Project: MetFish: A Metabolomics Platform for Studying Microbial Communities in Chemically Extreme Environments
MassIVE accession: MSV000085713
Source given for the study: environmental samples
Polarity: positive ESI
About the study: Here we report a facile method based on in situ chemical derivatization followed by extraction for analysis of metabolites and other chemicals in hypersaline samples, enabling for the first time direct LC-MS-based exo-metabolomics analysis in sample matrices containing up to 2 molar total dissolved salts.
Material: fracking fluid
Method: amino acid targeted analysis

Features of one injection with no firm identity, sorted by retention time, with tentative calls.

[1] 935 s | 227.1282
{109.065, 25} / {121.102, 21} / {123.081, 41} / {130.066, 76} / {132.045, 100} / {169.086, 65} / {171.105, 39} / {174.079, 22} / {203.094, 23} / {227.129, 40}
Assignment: Tentative composition C12H19O4+. Much of the strong signal is not assigned to this ion.

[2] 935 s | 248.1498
{57.034, 59} C3H5O+ / {59.050, 92} C3H7O+ / {71.050, 66} C4H7O+ / {97.065, 52} C6H9O+ / {99.045, 43} C5H7O2+ / {101.060, 98} C5H9O2+ / {111.056, 100} / {123.081, 70} C8H11O+ / {171.105, 84} / {203.093, 48} C9H15O5+ (C2H7N lost)
Assignment: Ion C11H22NO5+, likely [M+NH4]+ of C11H18O5; structure open.

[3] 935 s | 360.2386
{57.071, 7} C4H9+ / {59.050, 43} C3H7O+ / {97.065, 8} C6H9O+ / {113.060, 8} C6H9O2+ / {117.092, 8} C6H13O2+ / {123.081, 8} C8H11O+ / {141.091, 21} C8H13O2+ / {151.076, 10} C9H11O2+ / {169.086, 61} C9H13O3+ / {227.128, 100} C12H19O4+
Assignment: Ion C18H34NO6+, likely [M+NH4]+ of C18H30O6; structure open.

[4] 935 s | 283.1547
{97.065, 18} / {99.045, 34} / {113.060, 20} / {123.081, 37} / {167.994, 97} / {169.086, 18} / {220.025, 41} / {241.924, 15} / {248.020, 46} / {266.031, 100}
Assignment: The ion is C15H23O5+. Much of the strong signal is not assigned to this ion.

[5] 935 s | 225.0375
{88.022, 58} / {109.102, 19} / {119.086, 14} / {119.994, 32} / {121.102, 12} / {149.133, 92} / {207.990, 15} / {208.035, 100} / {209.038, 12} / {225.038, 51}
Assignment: Formula: undetermined. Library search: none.

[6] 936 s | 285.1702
{97.065, 46} C6H9O+ / {113.060, 37} C6H9O2+ / {121.102, 52} C9H13+ / {123.081, 94} C8H11O+ / {169.086, 64} C9H13O3+ / {239.924, 100} / {240.931, 75} / {257.934, 54} / {258.942, 53} / {267.034, 31}
Assignment: Tentative composition C15H25O5+.

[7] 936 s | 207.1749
{59.050, 24} C3H7O+ / {73.066, 30} C4H9O+ / {88.022, 19} / {111.081, 13} C7H11O+ (C7H12 lost) / {119.086, 14} C9H11+ (C5H12O lost) / {149.133, 48} C11H17+ (C3H6O lost) / {165.091, 19} / {179.994, 100} / {189.091, 15} / {207.175, 28} C14H23O+ precursor
Assignment: Tentative composition C14H23O+.
Ranked candidates for C14H22O [M+H]+: alpha-Irone, CC(=O)C=CC1C(C)=CCC(C)C1(C)C, p=23%; beta-Irone, CC(=O)C=CC1=C(C)CCC(C)C1(C)C, p=5%; CCC1=CCCC(C)(C)C1C=CC(C)=O, p=4%; something else, p=68%

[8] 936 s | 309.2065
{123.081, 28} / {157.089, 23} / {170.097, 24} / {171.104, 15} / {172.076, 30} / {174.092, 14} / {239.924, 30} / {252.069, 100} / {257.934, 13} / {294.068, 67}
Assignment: Tentative composition C18H29O4+. This spectrum alone may not be enough to confirm it. Much of the strong signal is not assigned to this ion.

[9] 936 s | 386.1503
{97.065, 24} C6H9O+ / {123.081, 31} C8H11O+ / {170.097, 29} / {171.104, 28} / {172.076, 25} C11H10NO+ / {174.092, 100} / {186.092, 35} C12H12NO+ / {203.094, 44} C12H13NO2+• / {234.059, 24} C12H12NO2S+ / {321.131, 34}
Assignment: Tentative composition C18H25N3NaO3S+. This ion alone may not settle the call.

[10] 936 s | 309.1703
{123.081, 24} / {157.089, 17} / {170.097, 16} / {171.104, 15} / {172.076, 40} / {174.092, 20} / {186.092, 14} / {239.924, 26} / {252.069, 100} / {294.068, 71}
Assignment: Low-mass fragments fit 123.081 C8H11O+. Formula: undetermined. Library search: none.

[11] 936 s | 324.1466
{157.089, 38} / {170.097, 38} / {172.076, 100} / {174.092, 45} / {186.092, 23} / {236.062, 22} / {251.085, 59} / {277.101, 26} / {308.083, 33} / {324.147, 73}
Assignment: Tentative composition C16H23N2O3S+. What was isolated is the M+1 isotope of that ion.

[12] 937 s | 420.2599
{71.086, 68} C5H11+ / {85.102, 43} C6H13+ / {95.086, 33} C7H11+ / {97.065, 80} C6H9O+ / {99.045, 48} C5H7O2+ / {111.081, 40} C7H11O+ / {123.081, 54} C8H11O+ / {149.024, 100} C8H5O3+ / {167.994, 36} / {299.919, 70}
Assignment: Tentative composition C20H38NO8+.

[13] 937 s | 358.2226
{97.065, 36} C6H9O+ / {123.081, 35} C8H11O+ / {169.086, 22} C9H13O3+ / {170.097, 31} / {174.092, 100} / {186.092, 31} C12H12NO+ / {202.087, 23} / {217.074, 27} / {234.059, 33} / {323.019, 26}
Assignment: Tentative composition C18H32NO6+.

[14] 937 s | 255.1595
{95.086, 20} C7H11+ / {97.065, 17} C6H9O+ / {109.102, 14} C8H13+ / {121.102, 33} C9H13+ / {123.081, 31} C8H11O+ / {137.096, 67} C9H13O+ / {159.117, 43} C12H15+ (C2H8O4 lost) / {177.128, 25} C12H17O+ (C2H6O3 lost) / {179.107, 35} C11H15O2+ (C3H8O2 lost) / {209.984, 100}
Assignment: Ion C14H23O4+, likely [M+H]+ of C14H22O4; structure open.

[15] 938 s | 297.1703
{97.066, 71} C6H9O+ / {99.045, 100} C5H7O2+ / {113.060, 42} C6H9O2+ / {121.102, 43} C9H13+ / {123.081, 100} C8H11O+ / {169.087, 50} C9H13O3+ / {239.924, 61} / {240.932, 62} / {256.926, 59} / {272.922, 51}
Assignment: Tentative composition C16H25O5+.
Ranked candidates for C16H24O5 [M+H]+: Talaperoxide A, CC(=O)OC1CCC23CC1OOC2(C)C(=O)CCC3(C)C, p=13%; something else, p=87%

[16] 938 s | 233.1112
{83.086, 2} C6H11+ / {88.022, 3} C3H6NS+ / {116.053, 4} C5H10NS+ / {151.033, 29} C7H7N2S+ (C6H10 lost) / {151.112, 3} / {172.116, 5} / {173.165, 3} / {215.106, 2} / {217.107, 3} / {233.111, 100} C13H17N2S+ precursor
Assignment: [M+H]+ of C13H16N2S; a weak lead is N-Cyclohexyl-1,3-benzothiazol-2-amine, c1ccc2sc(NC3CCCCC3)nc2c1 or something close to it.
Ranked candidates for C13H16N2S [M+H]+: N-Cyclohexyl-1,3-benzothiazol-2-amine, c1ccc2sc(NC3CCCCC3)nc2c1, p=43%; something else, p=57%

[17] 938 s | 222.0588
{71.050, 23} C4H7O+ / {121.102, 11} / {123.081, 37} C8H11O+ (C3HNOS lost) / {143.073, 6} / {147.117, 5} / {149.024, 28} / {152.017, 100} C7H6NOS+ (C4H6O lost) / {163.112, 16} / {177.055, 8} / {222.059, 8} C11H12NO2S+ precursor
Assignment: Ion C11H12NO2S+, likely [M+H]+ of C11H11NO2S; structure open.

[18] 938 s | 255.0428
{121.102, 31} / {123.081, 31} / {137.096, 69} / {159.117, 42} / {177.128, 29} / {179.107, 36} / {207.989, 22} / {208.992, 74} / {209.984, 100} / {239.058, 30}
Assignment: Low-mass fragments fit 123.081 C8H11O+. Formula: undetermined. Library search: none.

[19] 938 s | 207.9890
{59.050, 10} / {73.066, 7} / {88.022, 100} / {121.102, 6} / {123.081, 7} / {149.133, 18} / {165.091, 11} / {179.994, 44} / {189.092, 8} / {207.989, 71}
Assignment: Neutral losses: CO to 179.994. Candidate ion formulas, none certain: C9H6NOS2+ (score 0.17, explains 27%). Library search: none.

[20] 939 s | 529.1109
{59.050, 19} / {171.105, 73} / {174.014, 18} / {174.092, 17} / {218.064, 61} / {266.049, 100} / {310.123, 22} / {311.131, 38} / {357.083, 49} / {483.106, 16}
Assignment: Neutral losses: CH2O2 to 483.106. Low-mass fragments fit 59.050 C3H7O+. Candidate ion formulas, none certain: C25H25N2O7S2+ (score 0.46, explains 93%). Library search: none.

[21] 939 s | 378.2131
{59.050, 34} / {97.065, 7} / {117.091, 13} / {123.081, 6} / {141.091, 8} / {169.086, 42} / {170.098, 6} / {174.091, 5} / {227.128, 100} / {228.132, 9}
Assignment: Candidate ion formulas, none certain: C17H32NO8+ (score 0.76, explains 88%). Top candidate: [M+NH4]+ of C17H28O8. If C17H32NO8+: fragments: 227.128 C12H19O4+, 169.086 C9H13O3+, 141.091 C8H13O2+, 123.081 C8H11O+, 117.091 C6H13O2+, 97.065 C6H9O+, 59.050 C3H7O+. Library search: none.

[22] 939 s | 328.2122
{97.065, 34} C6H9O+ / {98.985, 46} / {123.081, 33} C8H11O+ / {157.089, 30} C11H11N+• / {171.102, 27} / {172.076, 100} C11H10NO+ / {173.080, 61} / {174.092, 34} / {268.264, 29} / {313.093, 26}
Assignment: Tentative composition C17H30NO5+.

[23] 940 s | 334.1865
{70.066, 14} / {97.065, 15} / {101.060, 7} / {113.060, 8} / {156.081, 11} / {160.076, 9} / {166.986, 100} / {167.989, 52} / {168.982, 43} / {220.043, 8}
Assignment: Tentative composition C15H28NO7+. This spectrum alone may not be enough to confirm it.

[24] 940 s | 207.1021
{73.064, 23} C4H9O+ / {119.086, 18} C9H11+ (C3H4O3 lost) / {133.102, 16} C10H13+ (C2H2O3 lost) / {147.081, 18} C10H11O+ (C2H4O2 lost) / {149.133, 62} / {165.091, 74} C10H13O2+ (C2H2O lost) / {179.994, 100} / {189.091, 53} C12H13O2+ (H2O lost) / {189.164, 18} / {207.102, 94} C12H15O3+ precursor
Assignment: The ion is C12H15O3+.

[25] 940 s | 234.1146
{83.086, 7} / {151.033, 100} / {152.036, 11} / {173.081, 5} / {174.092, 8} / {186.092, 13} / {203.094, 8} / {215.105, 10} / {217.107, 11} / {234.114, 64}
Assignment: Ion C13H17N2S+, likely [M+H]+ of C13H16N2S; structure open. What was isolated is the M+1 isotope of that ion.

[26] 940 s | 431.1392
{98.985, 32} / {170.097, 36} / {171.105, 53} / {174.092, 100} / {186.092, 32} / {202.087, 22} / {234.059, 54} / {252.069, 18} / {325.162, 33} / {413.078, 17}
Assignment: Candidate ion formulas, none certain: C20H23N4O5S+ (score 0.51, explains 82%). Top candidate: [M+H]+ of C20H22N4O5S. If C20H23N4O5S+: peaks explained: 234.059 C12H12NO2S+, 202.087 C12H12NO2+, 186.092 C12H12NO+. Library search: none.

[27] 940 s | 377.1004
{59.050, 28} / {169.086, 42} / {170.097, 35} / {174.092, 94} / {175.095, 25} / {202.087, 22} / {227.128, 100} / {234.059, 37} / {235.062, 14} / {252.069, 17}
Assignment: Tentative composition C17H18N3O5S+. What was isolated is the M+1 isotope of that ion.

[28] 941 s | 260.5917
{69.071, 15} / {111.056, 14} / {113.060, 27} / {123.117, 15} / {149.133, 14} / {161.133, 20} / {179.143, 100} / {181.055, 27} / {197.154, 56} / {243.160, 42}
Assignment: Formula: undetermined. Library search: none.

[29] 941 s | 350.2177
{88.022, 33} / {97.066, 33} C6H9O+ / {101.060, 32} C5H9O2+ / {123.081, 59} C8H11O+ / {171.105, 62} / {174.092, 100} / {186.092, 90} C12H12NO+ / {203.094, 92} / {235.066, 80} / {236.075, 31}
Assignment: Tentative composition C16H32NO7+. This spectrum alone may not be enough to confirm it.

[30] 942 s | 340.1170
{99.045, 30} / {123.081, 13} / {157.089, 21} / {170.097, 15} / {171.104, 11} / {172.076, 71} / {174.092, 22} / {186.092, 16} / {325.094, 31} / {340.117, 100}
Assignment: Low-mass fragments fit 123.081 C8H11O+, 99.045 C5H7O2+. Candidate ion formulas, none certain: C12H23NO8P+ (score 0.47, explains 86%). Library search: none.

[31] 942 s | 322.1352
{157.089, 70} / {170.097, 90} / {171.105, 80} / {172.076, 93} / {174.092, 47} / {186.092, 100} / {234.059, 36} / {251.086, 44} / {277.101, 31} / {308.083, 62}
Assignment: Formula: undetermined. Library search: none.

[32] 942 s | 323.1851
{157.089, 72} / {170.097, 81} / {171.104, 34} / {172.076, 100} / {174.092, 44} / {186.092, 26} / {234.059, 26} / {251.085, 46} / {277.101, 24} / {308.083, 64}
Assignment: Formula: undetermined. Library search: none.

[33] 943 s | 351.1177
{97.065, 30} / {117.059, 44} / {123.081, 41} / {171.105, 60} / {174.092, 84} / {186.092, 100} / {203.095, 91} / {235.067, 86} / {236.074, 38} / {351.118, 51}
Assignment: Low-mass fragments fit 123.081 C8H11O+, 97.065 C6H9O+. Formula: undetermined. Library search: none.

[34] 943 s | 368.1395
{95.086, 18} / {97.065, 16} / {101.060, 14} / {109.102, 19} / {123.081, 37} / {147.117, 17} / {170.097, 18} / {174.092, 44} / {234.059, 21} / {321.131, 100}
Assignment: Low-mass fragments fit 147.117 C11H15+, 123.081 C8H11O+, 109.102 C8H13+, 101.060 C5H9O2+, 97.065 C6H9O+, 95.086 C7H11+. Formula: undetermined. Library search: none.
